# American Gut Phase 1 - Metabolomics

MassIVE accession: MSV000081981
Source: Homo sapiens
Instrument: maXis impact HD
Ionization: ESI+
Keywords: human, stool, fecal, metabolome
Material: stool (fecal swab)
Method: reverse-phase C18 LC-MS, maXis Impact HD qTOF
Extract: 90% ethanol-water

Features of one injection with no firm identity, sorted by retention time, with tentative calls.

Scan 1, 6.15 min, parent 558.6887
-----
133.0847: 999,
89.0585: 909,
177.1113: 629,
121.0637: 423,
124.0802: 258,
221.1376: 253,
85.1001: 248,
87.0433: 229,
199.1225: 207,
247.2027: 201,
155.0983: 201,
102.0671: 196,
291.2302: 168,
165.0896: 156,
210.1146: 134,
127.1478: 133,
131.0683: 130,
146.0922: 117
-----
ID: Fragments with one fitting formula: 127.1478 C9H19+, 89.0585 C4H9O2+, 87.0433 C4H7O2+, 85.1001 C6H13+. No confident formula. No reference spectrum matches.

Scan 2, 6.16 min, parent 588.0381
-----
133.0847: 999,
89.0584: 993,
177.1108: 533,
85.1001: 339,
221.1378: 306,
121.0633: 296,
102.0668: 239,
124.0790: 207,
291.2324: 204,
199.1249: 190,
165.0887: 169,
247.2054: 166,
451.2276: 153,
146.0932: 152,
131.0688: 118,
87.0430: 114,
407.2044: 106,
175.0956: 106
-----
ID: Fragments with one fitting formula: 89.0584 C4H9O2+, 87.0430 C4H7O2+, 85.1001 C6H13+. No confident formula. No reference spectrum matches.

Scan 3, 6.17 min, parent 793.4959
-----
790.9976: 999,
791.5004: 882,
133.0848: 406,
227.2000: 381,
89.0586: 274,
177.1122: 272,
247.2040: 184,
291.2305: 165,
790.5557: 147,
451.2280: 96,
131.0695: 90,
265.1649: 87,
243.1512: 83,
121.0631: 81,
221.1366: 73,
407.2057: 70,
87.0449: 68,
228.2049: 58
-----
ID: Fragments with one fitting formula: 131.0695 C6H11O3+, 89.0586 C4H9O2+. No confident formula. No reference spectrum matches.

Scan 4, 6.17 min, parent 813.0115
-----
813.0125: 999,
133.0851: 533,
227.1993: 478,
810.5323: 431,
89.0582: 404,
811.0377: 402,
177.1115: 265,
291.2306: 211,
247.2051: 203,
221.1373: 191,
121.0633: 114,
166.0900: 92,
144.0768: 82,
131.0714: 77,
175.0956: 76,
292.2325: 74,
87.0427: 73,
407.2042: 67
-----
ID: Fragments with one fitting formula: 133.0851 C6H13O3+, 89.0582 C4H9O2+, 87.0427 C4H7O2+. No confident formula. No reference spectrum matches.

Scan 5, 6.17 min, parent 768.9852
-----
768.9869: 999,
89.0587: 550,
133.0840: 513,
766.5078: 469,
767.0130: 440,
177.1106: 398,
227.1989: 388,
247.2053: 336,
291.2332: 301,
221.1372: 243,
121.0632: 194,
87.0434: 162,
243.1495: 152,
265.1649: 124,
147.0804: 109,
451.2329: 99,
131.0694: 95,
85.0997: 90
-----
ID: Fragments with one fitting formula: 131.0694 C6H11O3+, 89.0587 C4H9O2+, 87.0434 C4H7O2+, 85.0997 C6H13+. No confident formula. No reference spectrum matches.

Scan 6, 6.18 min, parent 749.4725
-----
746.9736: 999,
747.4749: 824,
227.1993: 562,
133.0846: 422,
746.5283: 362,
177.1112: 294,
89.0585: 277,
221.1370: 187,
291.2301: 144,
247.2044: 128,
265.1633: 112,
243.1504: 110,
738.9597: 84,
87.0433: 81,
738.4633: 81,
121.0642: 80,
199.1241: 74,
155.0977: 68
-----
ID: Fragments with one fitting formula: 121.0642 C8H9O+, 89.0585 C4H9O2+, 87.0433 C4H7O2+. No confident formula. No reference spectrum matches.

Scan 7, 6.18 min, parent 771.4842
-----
227.1995: 999 C14H27O2+,
768.9860: 702,
769.4886: 560,
133.0845: 408 C6H13O3+,
89.0585: 347 C4H9O2+,
177.1105: 173 C8H17O4+,
221.1378: 139,
291.2298: 117 C19H31O2+,
247.2046: 112 C17H27O+,
228.2022: 103,
265.1637: 94 C12H25O6+,
87.0428: 75 C4H7O2+,
199.1239: 67,
121.0635: 65 C8H9O+,
243.1523: 60,
144.0764: 57,
760.9735: 57,
407.2021: 55
-----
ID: Likely formula C39H72O13 ([M+Na]+, ion C39H72NaO13+). This scan alone may not settle the call.
Structure candidates for C39H72O13 [M+Na]+, most likely first: CCCCCCCCCc1ccc(OCCOCCOCCOCCOCCOCCOCCOCCOCCOCCOCCOCCO)cc1, p=0.30; CCCCCCC(C)(C)c1ccc(OCCOCCOCCOCCOCCOCCOCCOCCOCCOCCOCCOCCO)cc1, p=0.05; something else, p=0.65

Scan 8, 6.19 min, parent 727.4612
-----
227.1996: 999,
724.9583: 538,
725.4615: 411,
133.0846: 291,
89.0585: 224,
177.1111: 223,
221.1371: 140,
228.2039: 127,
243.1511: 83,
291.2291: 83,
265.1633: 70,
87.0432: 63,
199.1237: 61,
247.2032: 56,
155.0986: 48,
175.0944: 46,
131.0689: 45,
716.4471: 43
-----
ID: Fragments with one fitting formula: 89.0585 C4H9O2+, 87.0432 C4H7O2+. No confident formula. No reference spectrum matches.

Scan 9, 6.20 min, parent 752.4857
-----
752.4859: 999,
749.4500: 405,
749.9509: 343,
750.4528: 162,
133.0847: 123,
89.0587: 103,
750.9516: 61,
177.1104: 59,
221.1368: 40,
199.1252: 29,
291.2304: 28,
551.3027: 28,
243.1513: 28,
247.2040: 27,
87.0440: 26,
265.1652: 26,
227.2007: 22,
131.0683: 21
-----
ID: Fragments with one fitting formula: 89.0587 C4H9O2+, 87.0440 C4H7O2+. No confident formula. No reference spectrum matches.

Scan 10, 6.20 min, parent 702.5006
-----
227.1994: 999 C14H27O2+,
702.5012: 436 C34H72NO13+ (precursor),
133.0848: 171 C6H13O3+,
228.2026: 151,
89.0588: 139 C4H9O2+,
177.1121: 87,
700.4702: 81,
247.2041: 56 C17H27O+,
700.9689: 53,
685.4680: 52 C34H69O13+,
221.1369: 51 C10H21O5+,
291.2299: 44 C19H31O2+
-----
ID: [M+NH4]+ of C34H68O13; probably CCCCCCCCCCCC(=O)OCCOCCOCCOCCOCCOCCOCCOCCOCCOCCOCCO or a near isomer.
Structure candidates for C34H68O13 [M+NH4]+, most likely first: CCCCCCCCCCCC(=O)OCCOCCOCCOCCOCCOCCOCCOCCOCCOCCOCCO, p=0.73; something else, p=0.27

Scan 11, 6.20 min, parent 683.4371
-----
227.1993: 999 C14H27O2+,
133.0848: 197 C6H13O3+,
680.9296: 155,
177.1105: 147 C8H17O4+,
228.2025: 141,
89.0588: 139 C4H9O2+,
681.4345: 116,
221.1367: 75 C10H21O5+,
247.2054: 58,
681.9348: 54,
121.0631: 49 C8H9O+,
291.2306: 46 C19H31O2+,
265.1633: 45 C12H25O6+
-----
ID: Best ion formula, uncertain: C35H64NaO11+. This scan alone may not settle the call.
Structure candidates for C35H64O11 [M+Na]+, most likely first: CCCCCCCCCc1ccc(OCCOCCOCCOCCOCCOCCOCCOCCOCCOCCO)cc1, p=0.13; CC(C)(C)CC(C)(C)c1ccc(OCCOCCCOCCOCCOCCOCCOCCOCCOCCOCCO)cc1 (in silico), p=0.05; CCCCCCCCCc1ccccc1OCCOCCOCCOCCOCCOCCOCCOCCOCCOCCO, p=0.04; something else, p=0.78

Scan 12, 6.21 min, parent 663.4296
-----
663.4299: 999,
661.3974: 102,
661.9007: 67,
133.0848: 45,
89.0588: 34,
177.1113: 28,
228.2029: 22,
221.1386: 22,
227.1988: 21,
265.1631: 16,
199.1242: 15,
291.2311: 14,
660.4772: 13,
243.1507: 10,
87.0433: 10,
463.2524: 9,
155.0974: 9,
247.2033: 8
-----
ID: Fragments with one fitting formula: 133.0848 C6H13O3+, 89.0588 C4H9O2+, 87.0433 C4H7O2+. No confident formula. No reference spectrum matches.

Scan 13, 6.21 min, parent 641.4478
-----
227.1993: 999 C14H27O2+,
228.2028: 144,
639.3843: 133,
133.0851: 119 C6H13O3+,
89.0590: 104 C4H9O2+,
641.4479: 86 C32H65O12+ (precursor),
177.1106: 85 C8H17O4+,
639.8867: 84,
221.1379: 52
-----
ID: [M+H]+ of C32H64O12; probably CCCCCCCCCCCC(=O)OCCOCCOCCOCCOCCOCCOCCOCCOCCOCCO or a near isomer.
Structure candidates for C32H64O12 [M+H]+, most likely first: CCCCCCCCCCCC(=O)OCCOCCOCCOCCOCCOCCOCCOCCOCCOCCO, p=0.77; something else, p=0.23

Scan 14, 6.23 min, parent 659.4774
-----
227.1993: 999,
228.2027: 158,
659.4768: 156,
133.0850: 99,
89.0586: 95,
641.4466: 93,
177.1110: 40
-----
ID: Fragments with one fitting formula: 133.0850 C6H13O3+, 89.0586 C4H9O2+. No confident formula. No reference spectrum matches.

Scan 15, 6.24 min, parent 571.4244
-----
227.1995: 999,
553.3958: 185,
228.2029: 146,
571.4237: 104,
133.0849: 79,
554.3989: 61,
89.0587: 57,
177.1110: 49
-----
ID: Fragments with one fitting formula: 133.0849 C6H13O3+, 89.0587 C4H9O2+. No confident formula. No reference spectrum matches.

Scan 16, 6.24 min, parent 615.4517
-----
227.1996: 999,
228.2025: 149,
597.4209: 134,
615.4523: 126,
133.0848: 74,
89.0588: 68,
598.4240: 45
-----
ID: Fragments with one fitting formula: 133.0848 C6H13O3+, 89.0588 C4H9O2+. No confident formula. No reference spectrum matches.

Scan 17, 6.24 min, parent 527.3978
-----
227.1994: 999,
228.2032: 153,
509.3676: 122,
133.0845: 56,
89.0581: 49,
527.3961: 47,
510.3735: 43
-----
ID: Ranked ion formulas (unconfirmed): C28H55N4O3S+ (62% of fragment height). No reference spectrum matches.

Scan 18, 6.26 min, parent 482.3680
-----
227.1994: 999 C14H27O2+,
228.2026: 174,
465.3408: 133 C24H49O8+,
482.3672: 69 C24H52NO8+ (precursor),
466.3481: 41
-----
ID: [M+NH4]+ of C24H48O8; probably CCCCCCCCCCCC(=O)OCCOCCOCCOCCOCCOCCO or a near isomer.
Structure candidates for C24H48O8 [M+NH4]+, most likely first: CCCCCCCCCCCC(=O)OCCOCCOCCOCCOCCOCCO, p=0.77; something else, p=0.23

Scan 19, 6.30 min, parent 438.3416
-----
227.1990: 999 C14H27O2+,
228.2027: 185,
421.3181: 107
-----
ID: [M+NH4]+ of C22H44O7; probably CCCCCCCCCCCC(=O)OCCOCCOCCOCCOCCO or a near isomer. Likely class: Fatty Acyls.
Structure candidates for C22H44O7 [M+NH4]+, most likely first: CCCCCCCCCCCC(=O)OCCOCCOCCOCCOCCO, p=0.75; something else, p=0.25

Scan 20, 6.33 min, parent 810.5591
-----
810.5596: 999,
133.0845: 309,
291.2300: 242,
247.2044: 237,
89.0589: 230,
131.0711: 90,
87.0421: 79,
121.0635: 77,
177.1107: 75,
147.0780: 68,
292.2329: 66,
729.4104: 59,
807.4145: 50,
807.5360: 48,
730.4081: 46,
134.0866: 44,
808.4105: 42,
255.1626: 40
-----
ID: Fragments with one fitting formula: 89.0589 C4H9O2+. No confident formula. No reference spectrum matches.

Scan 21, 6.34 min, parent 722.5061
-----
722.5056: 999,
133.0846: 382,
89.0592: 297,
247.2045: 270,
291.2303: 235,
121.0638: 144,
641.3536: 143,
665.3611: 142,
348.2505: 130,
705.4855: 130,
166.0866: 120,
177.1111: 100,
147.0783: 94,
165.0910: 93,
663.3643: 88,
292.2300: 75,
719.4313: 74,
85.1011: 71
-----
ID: Fragments with one fitting formula: 89.0592 C4H9O2+, 85.1011 C6H13+. No confident formula. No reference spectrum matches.

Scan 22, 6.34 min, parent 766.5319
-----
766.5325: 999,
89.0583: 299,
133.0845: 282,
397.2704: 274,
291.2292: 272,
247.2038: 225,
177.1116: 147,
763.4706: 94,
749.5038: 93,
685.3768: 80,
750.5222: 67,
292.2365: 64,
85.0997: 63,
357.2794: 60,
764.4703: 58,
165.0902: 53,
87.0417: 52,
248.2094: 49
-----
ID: Fragments with one fitting formula: 165.0902 C10H13O2+, 89.0583 C4H9O2+, 85.0997 C6H13+. No confident formula. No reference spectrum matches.

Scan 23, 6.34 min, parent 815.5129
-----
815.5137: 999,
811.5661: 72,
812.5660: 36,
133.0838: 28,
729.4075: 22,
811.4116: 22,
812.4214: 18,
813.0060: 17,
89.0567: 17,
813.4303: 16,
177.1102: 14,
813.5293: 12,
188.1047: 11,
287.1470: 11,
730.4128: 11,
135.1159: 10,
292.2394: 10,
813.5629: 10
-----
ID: Fragments with one fitting formula: 135.1159 C10H15+. No confident formula. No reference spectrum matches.

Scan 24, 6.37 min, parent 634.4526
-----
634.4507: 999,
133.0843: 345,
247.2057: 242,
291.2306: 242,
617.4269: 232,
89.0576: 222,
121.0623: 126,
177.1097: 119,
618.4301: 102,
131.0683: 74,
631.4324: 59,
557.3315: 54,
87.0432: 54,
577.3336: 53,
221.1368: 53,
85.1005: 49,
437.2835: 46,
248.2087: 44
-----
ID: Tentatively Nonoxynol-9, CCCCCCCCCc1ccc(OCCOCCOCCOCCOCCOCCOCCOCCOCCO)cc1 (C33H60O10, [M+NH4]+).

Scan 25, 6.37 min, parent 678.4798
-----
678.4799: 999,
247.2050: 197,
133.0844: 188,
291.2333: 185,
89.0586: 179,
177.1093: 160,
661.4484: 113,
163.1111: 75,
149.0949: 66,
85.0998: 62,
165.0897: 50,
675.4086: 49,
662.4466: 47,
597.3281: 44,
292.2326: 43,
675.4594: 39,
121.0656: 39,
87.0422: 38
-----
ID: Mass differences fit NH3 to 661.4484. Fragments with one fitting formula: 163.1111 C11H15O+, 149.0949 C10H13O+, 89.0586 C4H9O2+, 85.0998 C6H13+. No confident formula. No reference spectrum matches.
